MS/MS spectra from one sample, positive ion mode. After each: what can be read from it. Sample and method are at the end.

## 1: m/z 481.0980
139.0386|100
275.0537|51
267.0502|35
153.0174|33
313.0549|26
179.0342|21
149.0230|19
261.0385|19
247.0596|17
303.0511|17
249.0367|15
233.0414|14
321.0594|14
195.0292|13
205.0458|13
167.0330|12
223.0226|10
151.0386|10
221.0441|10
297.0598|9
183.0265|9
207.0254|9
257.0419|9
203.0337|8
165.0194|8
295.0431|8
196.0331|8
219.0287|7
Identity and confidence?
C21H21O13+; most likely C21H20O13 as [M+H]+. No structure assigned. Retention 0.8 min.
Peak assignments: 139.0386: C7H7O3+ | 149.0230: C8H5O3+ | 151.0386: C8H7O3+ | 153.0174: C7H5O4+ | 167.0330: C8H7O4+ | 179.0342: C9H7O4+ | 195.0292: C9H7O5+ | 203.0337: C11H7O4+ | 219.0287: C11H7O5+ | 221.0441: C11H9O5+ | 223.0226: C10H7O6+ | 247.0596: C13H11O5+ | 261.0385: C13H9O6+ | 267.0502: C12H11O7+ | 275.0537: C14H11O6+ | 295.0431: C13H11O8+ (C8H10O5 lost) | 297.0598: C13H13O8+ (C8H8O5 lost) | 313.0549: C13H13O9+ (C8H8O4 lost) | 321.0594: C15H13O8+ (C6H8O5 lost)
Candidates for C21H20O13 [M+H]+, with the chance of each: O=C1OC(C(O)CO)C2(O)Oc3cc(O)c4c(c3C12O)OC(c1cc(O)c(O)c(O)c1)C(O)C4 (0.29) | something else (0.71)

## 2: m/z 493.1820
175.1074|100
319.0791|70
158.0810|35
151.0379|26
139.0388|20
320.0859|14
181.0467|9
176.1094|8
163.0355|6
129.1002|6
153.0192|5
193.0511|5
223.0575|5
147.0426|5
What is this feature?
Small ions: 158.0810 C7H12NO3+, 139.0388 C7H7O3+. No confident formula. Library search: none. Retention 2.7 min.

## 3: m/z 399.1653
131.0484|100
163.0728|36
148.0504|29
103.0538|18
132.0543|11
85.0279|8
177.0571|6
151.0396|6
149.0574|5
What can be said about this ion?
Small ions: 103.0538 C8H7+, 85.0279 C4H5O2+. No confident formula. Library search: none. Retention 3.0 min.

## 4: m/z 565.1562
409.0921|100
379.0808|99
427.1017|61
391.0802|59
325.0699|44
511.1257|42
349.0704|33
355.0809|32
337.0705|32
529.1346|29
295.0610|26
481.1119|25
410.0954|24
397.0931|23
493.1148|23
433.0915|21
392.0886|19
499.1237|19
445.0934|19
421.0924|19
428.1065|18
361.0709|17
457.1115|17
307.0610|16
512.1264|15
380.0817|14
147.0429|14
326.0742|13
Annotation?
Ion formula probably C26H29O14+. This ion alone may not settle the call. Retention 3.2 min.

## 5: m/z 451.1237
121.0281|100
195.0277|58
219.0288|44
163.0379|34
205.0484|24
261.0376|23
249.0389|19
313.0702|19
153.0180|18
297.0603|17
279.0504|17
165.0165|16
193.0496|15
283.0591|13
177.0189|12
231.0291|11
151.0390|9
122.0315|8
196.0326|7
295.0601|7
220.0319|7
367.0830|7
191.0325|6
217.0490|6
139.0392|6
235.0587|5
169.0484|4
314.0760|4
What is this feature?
Tentatively 6C-glucosyl-2-hydroxynaringenin, O=C(CC(=O)c1c(O)cc(O)c(C2OC(CO)C(O)C(O)C2O)c1O)c1ccc(O)cc1 (C21H22O11, [M+H]+). Retention 3.3 min.
Peak assignments: 121.0281: C7H5O2+ | 139.0392: C7H7O3+ | 151.0390: C8H7O3+ | 153.0180: C7H5O4+ | 163.0379: C9H7O3+ | 169.0484: C8H9O4+ | 191.0325: C10H7O4+ | 193.0496: C10H9O4+ | 195.0277: C9H7O5+ | 205.0484: C11H9O4+ | 217.0490: C12H9O4+ | 219.0288: C11H7O5+ | 231.0291: C12H7O5+ | 235.0587: C12H11O5+ | 249.0389: C12H9O6+ | 261.0376: C13H9O6+ (C8H14O5 lost) | 279.0504: C13H11O7+ (C8H12O4 lost) | 283.0591: C16H11O5+ (C5H12O6 lost) | 297.0603: C13H13O8+ (C8H10O3 lost) | 313.0702: C17H13O6+ (C4H10O5 lost)
Candidates for C21H22O11 [M+H]+, with the chance of each: 6C-glucosyl-2-hydroxynaringenin, O=C(CC(=O)c1c(O)cc(O)c(C2OC(CO)C(O)C(O)C2O)c1O)c1ccc(O)cc1 (0.56) | O=C1CC(O)(c2ccc(O)cc2)Oc2c1c(O)cc(O)c2C1OC(CO)C(O)C(O)C1O (0.05) | something else (0.39)

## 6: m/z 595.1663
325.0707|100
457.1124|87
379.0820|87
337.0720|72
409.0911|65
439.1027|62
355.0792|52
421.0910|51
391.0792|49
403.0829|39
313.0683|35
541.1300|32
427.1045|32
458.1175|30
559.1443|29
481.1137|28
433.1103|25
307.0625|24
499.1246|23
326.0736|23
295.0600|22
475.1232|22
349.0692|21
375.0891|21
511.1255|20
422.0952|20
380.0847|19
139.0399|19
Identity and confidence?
Ion formula C27H31O15+; adduct and structure open. Retention 3.4 min.

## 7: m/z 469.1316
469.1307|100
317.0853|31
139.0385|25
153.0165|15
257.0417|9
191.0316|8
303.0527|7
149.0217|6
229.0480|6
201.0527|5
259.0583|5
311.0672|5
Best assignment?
Likely Gaultherin, COC(=O)c1ccccc1OC1OC(COC2OCC(O)C(O)C2O)C(O)C(O)C1O or a close isomer (C19H26O12, [M+Na]+). A better scan would help confirm this. Retention 3.4 min.
Peak assignments: 139.0385: C7H7O3+ | 191.0316: C8H8NaO4+ | 201.0527: C10H10NaO3+ | 229.0480: C13H9O4+ | 257.0417: C12H10NaO5+ | 259.0583: C12H12NaO5+ | 317.0853: C13H17O9+ (C6H9NaO3 lost) | 469.1307: C19H26NaO12+ precursor
Candidates for C19H26O12 [M+Na]+, with the chance of each: Gaultherin, COC(=O)c1ccccc1OC1OC(COC2OCC(O)C(O)C2O)C(O)C(O)C1O (0.36) | something else (0.64)

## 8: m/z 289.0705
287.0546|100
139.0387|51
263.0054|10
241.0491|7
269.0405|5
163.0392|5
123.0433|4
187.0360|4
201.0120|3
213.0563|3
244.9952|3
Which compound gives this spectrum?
C15H13O6+; most likely C15H12O6 as [M+H]+. No structure assigned. Retention 3.4 min.

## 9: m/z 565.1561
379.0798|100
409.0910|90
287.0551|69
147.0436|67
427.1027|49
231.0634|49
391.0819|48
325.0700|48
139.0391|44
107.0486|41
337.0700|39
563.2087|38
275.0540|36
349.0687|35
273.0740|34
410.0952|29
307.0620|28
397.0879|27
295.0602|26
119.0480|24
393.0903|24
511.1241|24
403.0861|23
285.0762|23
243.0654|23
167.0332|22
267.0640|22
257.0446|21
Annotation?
Ion formula C26H29O14+; adduct and structure open. Retention 3.4 min.
Peak assignments: 107.0486: C7H7O+ | 119.0480: C8H7O+ | 139.0391: C7H7O3+ | 147.0436: C9H7O2+ | 167.0332: C8H7O4+ | 243.0654: C14H11O4+ | 257.0446: C14H9O5+ | 267.0640: C16H11O4+ | 273.0740: C15H13O5+ | 275.0540: C14H11O6+ | 285.0762: C16H13O5+ | 287.0551: C15H11O6+ | 295.0602: C17H11O5+ | 325.0700: C18H13O6+ | 337.0700: C19H13O6+ | 403.0861: C16H19O12+ (C10H10O2 lost) | 427.1027: C22H19O9+ (C4H10O5 lost) | 511.1241: C26H23O11+ (3 H2O lost)

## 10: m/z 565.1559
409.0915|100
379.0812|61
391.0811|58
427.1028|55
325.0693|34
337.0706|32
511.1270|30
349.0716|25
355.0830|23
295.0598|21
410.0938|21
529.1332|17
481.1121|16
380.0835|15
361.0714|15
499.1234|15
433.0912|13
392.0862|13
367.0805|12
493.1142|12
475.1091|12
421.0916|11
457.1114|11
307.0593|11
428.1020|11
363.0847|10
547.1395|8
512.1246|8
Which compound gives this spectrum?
Ion formula C26H29O14+; adduct and structure open. Much of the strong signal is not assigned to this ion. Retention 3.5 min.

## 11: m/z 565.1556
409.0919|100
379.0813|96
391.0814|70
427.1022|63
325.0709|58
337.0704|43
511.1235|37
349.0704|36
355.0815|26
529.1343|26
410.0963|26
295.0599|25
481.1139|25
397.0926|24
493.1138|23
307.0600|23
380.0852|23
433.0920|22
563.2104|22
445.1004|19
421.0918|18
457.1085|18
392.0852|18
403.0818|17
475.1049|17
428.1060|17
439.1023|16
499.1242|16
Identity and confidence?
Ion formula C26H29O14+; adduct and structure open. Likely class: Flavonoids. Retention 3.5 min.
Peak assignments: 295.0599: C17H11O5+ | 307.0600: C18H11O5+ | 325.0709: C18H13O6+ | 337.0704: C19H13O6+ | 355.0815: C19H15O7+ | 397.0926: C21H17O8+ (C5H12O6 lost) | 403.0818: C23H15O7+ (C3H14O7 lost) | 421.0918: C23H17O8+ (C3H12O6 lost) | 427.1022: C22H19O9+ (C4H10O5 lost) | 433.0920: C24H17O8+ (C2H12O6 lost) | 439.1023: C23H19O9+ (C3H10O5 lost) | 475.1049: C19H23O14+ (C7H6 lost) | 481.1139: C25H21O10+ (CH8O4 lost) | 493.1138: C26H21O10+ (H8O4 lost) | 499.1242: C25H23O11+ (CH6O3 lost) | 511.1235: C26H23O11+ (3 H2O lost) | 529.1343: C26H25O12+ (2 H2O lost)

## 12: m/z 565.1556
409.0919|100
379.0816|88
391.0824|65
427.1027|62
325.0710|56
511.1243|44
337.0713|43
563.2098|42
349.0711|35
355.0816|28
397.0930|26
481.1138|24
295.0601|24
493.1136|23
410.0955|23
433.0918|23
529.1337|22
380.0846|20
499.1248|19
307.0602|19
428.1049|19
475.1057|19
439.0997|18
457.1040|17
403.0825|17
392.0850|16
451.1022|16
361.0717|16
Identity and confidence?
Ion formula C26H29O14+; adduct and structure open. Retention 3.6 min.

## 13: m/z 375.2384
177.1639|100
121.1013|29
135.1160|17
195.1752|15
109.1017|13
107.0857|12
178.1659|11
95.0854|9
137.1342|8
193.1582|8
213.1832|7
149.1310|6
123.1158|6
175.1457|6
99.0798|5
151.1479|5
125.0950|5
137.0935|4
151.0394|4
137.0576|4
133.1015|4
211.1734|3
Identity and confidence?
[M+H]+ of C19H34O7; a weak lead is Tsangane L 3-glucoside, CC1=C(CCC(C)O)C(C)(C)CC(OC2OC(CO)C(O)C(O)C2O)C1 or something close to it. Likely class: Prenol lipids. Retention 4.0 min.
Peak assignments: 95.0854: C7H11+ | 99.0798: C6H11O+ | 107.0857: C8H11+ | 109.1017: C8H13+ | 121.1013: C9H13+ | 123.1158: C9H15+ | 125.0950: C8H13O+ | 133.1015: C10H13+ | 135.1160: C10H15+ | 151.0394: C8H7O3+ | 151.1479: C11H19+ | 177.1639: C13H21+ (C6H14O7 lost) | 193.1582: C13H21O+ (C6H14O6 lost)
Candidates for C19H34O7 [M+H]+, with the chance of each: Tsangane L 3-glucoside, CC1=C(CCC(C)O)C(C)(C)CC(OC2OC(CO)C(O)C(O)C2O)C1 (0.33) | CC1=C(CCC(C)OC2OC(CO)C(O)C(O)C2O)C(C)(C)CC(O)C1 (0.12) | something else (0.55)

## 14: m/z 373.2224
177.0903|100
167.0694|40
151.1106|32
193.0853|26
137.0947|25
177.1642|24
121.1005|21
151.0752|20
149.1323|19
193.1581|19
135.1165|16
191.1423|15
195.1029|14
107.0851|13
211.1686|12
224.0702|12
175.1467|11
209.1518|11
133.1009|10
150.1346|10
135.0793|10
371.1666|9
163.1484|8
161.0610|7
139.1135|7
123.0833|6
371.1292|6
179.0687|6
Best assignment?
C19H33O7+; most likely C19H32O7 as [M+H]+. No structure assigned. A better scan would help confirm this. Retention 4.0 min.
Peak assignments: 107.0851: C8H11+ | 121.1005: C9H13+ | 133.1009: C10H13+ | 135.0793: C9H11O+ | 135.1165: C10H15+ | 149.1323: C11H17+ | 151.0752: C9H11O2+ | 151.1106: C10H15O+ | 163.1484: C12H19+ | 167.0694: C9H11O3+ | 177.0903: C11H13O2+ (C8H20O5 lost) | 177.1642: C13H21+ (C6H12O7 lost) | 191.1423: C13H19O+ (C6H14O6 lost) | 193.0853: C11H13O3+ (C8H20O4 lost) | 193.1581: C13H21O+ (C6H12O6 lost) | 211.1686: C13H23O2+ (C6H10O5 lost)
Candidates for C19H32O7 [M+H]+, with the chance of each: CC1=CC(=O)CC(C)(C)C1CCC(C)OC1OC(CO)C(O)C(O)C1O (0.11) | something else (0.89)

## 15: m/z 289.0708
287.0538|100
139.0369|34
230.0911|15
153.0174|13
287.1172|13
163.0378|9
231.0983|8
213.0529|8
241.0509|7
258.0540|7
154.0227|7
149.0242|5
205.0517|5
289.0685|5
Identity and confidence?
Ion formula C15H13O6+; adduct and structure open. A better scan would help confirm this. Retention 4.1 min.

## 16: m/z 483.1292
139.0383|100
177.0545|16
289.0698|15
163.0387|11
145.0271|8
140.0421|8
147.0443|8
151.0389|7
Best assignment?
[M+H]+ of C25H22O10; a weak lead is Epigallocatechin-3-O-ferulate, COc1cc(C=CC(=O)OC2Cc3c(O)cc(O)cc3OC2c2cc(O)c(O)c(O)c2)ccc1O or something close to it. Likely class: Flavonoids. Retention 4.3 min.
Peak assignments: 139.0383: C7H7O3+ | 147.0443: C9H7O2+ | 151.0389: C8H7O3+ | 163.0387: C9H7O3+ | 177.0545: C10H9O3+ | 289.0698: C15H13O6+ (C10H10O4 lost)
Candidates for C25H22O10 [M+H]+, with the chance of each: Epigallocatechin-3-O-ferulate, COc1cc(C=CC(=O)OC2Cc3c(O)cc(O)cc3OC2c2cc(O)c(O)c(O)c2)ccc1O (0.36) | something else (0.64)

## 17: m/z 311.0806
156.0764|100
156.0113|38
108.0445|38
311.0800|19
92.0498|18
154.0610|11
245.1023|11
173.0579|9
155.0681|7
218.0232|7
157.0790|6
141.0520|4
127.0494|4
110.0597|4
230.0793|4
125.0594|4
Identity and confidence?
Likely Sulfadimethoxine, COc1cc(NS(=O)(=O)c2ccc(N)cc2)nc(OC)n1 (C12H14N4O4S, [M+H]+). Likely class: Benzene and substituted derivatives. Retention 4.4 min.
Peak assignments: 92.0498: C6H6N+ (piece *c1ccc(N)cc1) | 108.0445: C6H6NO+ | 154.0610: C6H8N3O2+ (piece *Nc1cc(OC)nc(OC)n1) | 156.0113: C6H6NO2S+ (piece *S(=O)(=O)c1ccc(N)cc1) | 156.0764: C6H10N3O2+ (piece *Nc1cc(OC)nc(OC)n1) | 218.0232: C6H8N3O4S+ (piece *S(=O)(=O)Nc1cc(OC)nc(OC)n1) | 245.1023: C12H13N4O2+ (H2O2S lost) | 311.0800: C12H15N4O4S+ precursor
Candidates for C12H14N4O4S [M+H]+, with the chance of each: Sulfadimethoxine, COc1cc(NS(=O)(=O)c2ccc(N)cc2)nc(OC)n1 (0.79) | sulphamoprine, COc1cc(OC)nc(NS(=O)(=O)c2ccc(N)cc2)n1 (0.09) | Sulfadoxine, COc1ncnc(NS(=O)(=O)c2ccc(N)cc2)c1OC (0.05) | something else (0.07)

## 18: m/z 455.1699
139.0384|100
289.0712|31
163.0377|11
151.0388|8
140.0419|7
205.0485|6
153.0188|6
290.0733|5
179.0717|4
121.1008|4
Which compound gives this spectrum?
Ion formula probably C25H27O8+. Retention 4.4 min.
Peak assignments: 139.0384: C7H7O3+ | 151.0388: C8H7O3+ | 153.0188: C7H5O4+ | 163.0377: C9H7O3+ | 205.0485: C11H9O4+ | 289.0712: C15H13O6+ (C10H14O2 lost)

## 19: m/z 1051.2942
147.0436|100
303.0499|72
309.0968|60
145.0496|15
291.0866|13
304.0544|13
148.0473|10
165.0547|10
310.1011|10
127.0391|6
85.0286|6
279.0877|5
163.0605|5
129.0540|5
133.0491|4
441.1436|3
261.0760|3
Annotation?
C47H55O27+; most likely C47H54O27 as [M+H]+. No structure assigned. Likely class: Flavonoids. Retention 4.4 min.
Peak assignments: 85.0286: C4H5O2+ | 127.0391: C6H7O3+ | 129.0540: C6H9O3+ | 133.0491: C5H9O4+ | 145.0496: C6H9O4+ | 147.0436: C9H7O2+ | 163.0605: C6H11O5+ | 165.0547: C9H9O3+ | 291.0866: C15H15O6+ | 303.0499: C15H11O7+ | 309.0968: C15H17O7+
Candidates for C47H54O27 [M+H]+, with the chance of each: Camelliquercetiside A, CC1OC(OCC2OC(Oc3c(-c4ccc(O)c(O)c4)oc4cc(O)cc(O)c4c3=O)C(OC(=O)C=Cc3ccc(O)cc3)C(OC3OCC(O)C(O)C3O)C2O)C(O)C(OC2OC(CO)C(O)C(O)C2O)C1O (0.11) | something else (0.89)

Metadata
Source given for the study: food metagenome
Acquired on: maXis
Preparation in this study: Standard ethanol extraction; C18 reversed-phase UHPLC; Bruker maXis Impact Q-TOF, positive polarity LC-MS/MS.
Sample: extract: ethanol; method: C18 RP-UHPLC, positive mode, maXis Impact
Dataset: GFOP - Food - Plate12 fruit vegetable
MassIVE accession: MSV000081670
